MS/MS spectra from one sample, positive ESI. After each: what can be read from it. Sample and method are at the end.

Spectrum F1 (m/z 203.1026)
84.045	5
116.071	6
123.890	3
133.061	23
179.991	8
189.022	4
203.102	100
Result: Ion formula probably C8H15N2O4+. (p = 0.77). Elutes at 343 s.
Chance of each structure for C8H14N2O4 [M+H]+: 13% 4-amino-2-(butanoylamino)-4-oxobutanoic acid, CCCC(=O)NC(CC(N)=O)C(=O)O (in silico) | 87% something else

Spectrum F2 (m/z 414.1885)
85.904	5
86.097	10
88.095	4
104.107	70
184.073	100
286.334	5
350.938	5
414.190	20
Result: Tentatively the lipid LPC 8:1;O2 (C16H32NO9P, [M+H]+). (p = 0.67). Elutes at 354 s.

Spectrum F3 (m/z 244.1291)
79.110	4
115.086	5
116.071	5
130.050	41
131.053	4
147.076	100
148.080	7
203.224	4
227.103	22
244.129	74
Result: [M+H]+ of C10H17N3O4; probably Pro-Gln, NC(=O)CCC(NC(=O)C1CCCN1)C(=O)O or a near isomer. (p = 0.81). Elutes at 358 s.
Chance of each structure for C10H17N3O4 [M+H]+: 81% Pro-Gln, NC(=O)CCC(NC(=O)C1CCCN1)C(=O)O | 19% something else

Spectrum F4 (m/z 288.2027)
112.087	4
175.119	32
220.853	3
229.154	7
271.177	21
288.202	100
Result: C12H26N5O3+; most likely C12H25N5O3 as [M+H]+. No structure assigned. Likely class: Carboxylic acids and derivatives. (p = 0.88). Elutes at 361 s.
Chance of each structure for C12H25N5O3 [M+H]+: 24% Arginylleucine, CC(C)CC(NC(=O)C(N)CCCNC(=N)N)C(=O)O | 9% NCCCCCC(=O)NC(CCCN=C(N)N)C(=O)O | 8% LR dipeptide, CC(C)CC(N)C(=O)NC(CCCN=C(N)N)C(=O)O | 59% something else

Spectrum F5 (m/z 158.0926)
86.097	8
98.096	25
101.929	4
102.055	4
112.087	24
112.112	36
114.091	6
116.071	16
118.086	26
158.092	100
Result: C6H12N3O2+; most likely C6H11N3O2 as [M+H]+. No structure assigned. (p = 0.75). Elutes at 373 s.

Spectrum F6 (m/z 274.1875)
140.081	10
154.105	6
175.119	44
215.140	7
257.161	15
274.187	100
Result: Assigned ions: 257.161 C11H21N4O3+, 175.119 C6H15N4O2+, 140.081 C6H10N3O+. C11H24N5O3+; most likely C11H23N5O3 as [M+H]+. No structure assigned. (p = 0.84). Elutes at 375 s.
Chance of each structure for C11H23N5O3 [M+H]+: 35% NCCCCC(=O)NC(CCCN=C(N)N)C(=O)O | 17% Arg-Val, CC(C)C(NC(=O)C(N)CCCNC(=N)N)C(=O)O | 17% Valylarginine, CC(C)C(N)C(=O)NC(CCCNC(=N)N)C(=O)O | 31% something else

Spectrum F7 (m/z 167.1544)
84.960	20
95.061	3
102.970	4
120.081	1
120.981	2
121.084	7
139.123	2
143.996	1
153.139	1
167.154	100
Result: Ion formula probably C10H19N2+. Elutes at 383 s.

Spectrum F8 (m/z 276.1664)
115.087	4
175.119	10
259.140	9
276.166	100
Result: C10H22N5O4+; most likely C10H21N5O4 as [M+H]+. No structure assigned. (p = 0.83). Elutes at 383 s.
Chance of each structure for C10H21N5O4 [M+H]+: 42% CC(O)C(N)C(=O)NC(CCCN=C(N)N)C(=O)O | 6% CNC(CO)C(=O)NC(CCCN=C(N)N)C(=O)O | 4% N=C(N)NCCCC(NC(=O)CC(O)CN)C(=O)O (in silico) | 48% something else

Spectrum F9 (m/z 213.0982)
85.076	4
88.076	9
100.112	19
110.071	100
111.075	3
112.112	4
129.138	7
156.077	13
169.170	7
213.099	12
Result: Fragments: 156.077 C6H10N3O2+, 110.071 C5H8N3+, 88.076 C4H10NO+, 85.076 C4H9N2+. Tentatively Histidylglycine, NC(Cc1c[nH]cn1)C(=O)NCC(=O)O or a related isomer (C8H12N4O3, [M+H]+). (p = 0.63). Elutes at 384 s.
Chance of each structure for C8H12N4O3 [M+H]+: 63% Histidylglycine, NC(Cc1c[nH]cn1)C(=O)NCC(=O)O | 37% something else

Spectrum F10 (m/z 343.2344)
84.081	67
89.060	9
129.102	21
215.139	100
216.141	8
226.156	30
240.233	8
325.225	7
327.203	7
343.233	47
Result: Tentatively Lys-Pro-Val, CC(C)C(NC(=O)C1CCCN1C(=O)C(N)CCCCN)C(=O)O or a related isomer (C16H30N4O4, [M+H]+). (p = 0.61). Elutes at 395 s.
Chance of each structure for C16H30N4O4 [M+H]+: 61% Lys-Pro-Val, CC(C)C(NC(=O)C1CCCN1C(=O)C(N)CCCCN)C(=O)O | 39% something else

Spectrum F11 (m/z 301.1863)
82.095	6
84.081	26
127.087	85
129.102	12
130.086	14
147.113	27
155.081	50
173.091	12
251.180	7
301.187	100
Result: C13H25N4O4+; most likely C13H24N4O4 as [M+H]+. No structure assigned. This scan alone may not settle the call. (p = 0.77). Elutes at 414 s.
Chance of each structure for C13H24N4O4 [M+H]+: 38% glycylprolyllysine, NCCCCC(NC(=O)C1CCCN1C(=O)CN)C(=O)O | 62% something else

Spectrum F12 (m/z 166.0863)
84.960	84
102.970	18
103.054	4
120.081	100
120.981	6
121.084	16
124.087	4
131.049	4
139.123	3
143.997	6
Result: Composition C9H12NO2+; not identified further. This scan alone may not settle the call. Some main peaks are unassigned, so the spectrum may be mixed. Elutes at 415 s.

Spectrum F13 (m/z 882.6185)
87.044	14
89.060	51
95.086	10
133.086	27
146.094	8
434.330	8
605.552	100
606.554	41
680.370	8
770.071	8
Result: Fragments with one fitting formula: 133.086 C6H13O3+, 95.086 C7H11+, 89.060 C4H9O2+, 87.044 C4H7O2+. Often a marker: 133.086 (polyethylene glycol unit), 89.060 (polyethylene glycol unit); isomers are possible. Elutes at 757 s.

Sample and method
Sample origin: Homo sapiens
Acquired on: Q Exactive
Study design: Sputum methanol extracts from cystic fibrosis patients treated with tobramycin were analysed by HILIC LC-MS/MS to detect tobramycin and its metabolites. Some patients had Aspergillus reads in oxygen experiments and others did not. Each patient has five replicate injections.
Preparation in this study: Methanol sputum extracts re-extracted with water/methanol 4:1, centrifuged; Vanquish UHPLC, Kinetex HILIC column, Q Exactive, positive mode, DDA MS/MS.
Sample: treatment: tobramycin; method: HILIC positive DDA Q Exactive; clinical group: cystic fibrosis; material: sputum; extract: methanol, then water/methanol 4:1
Data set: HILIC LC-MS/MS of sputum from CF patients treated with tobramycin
Keywords: Cystic fibrosis, HILIC, Sputum
Accession: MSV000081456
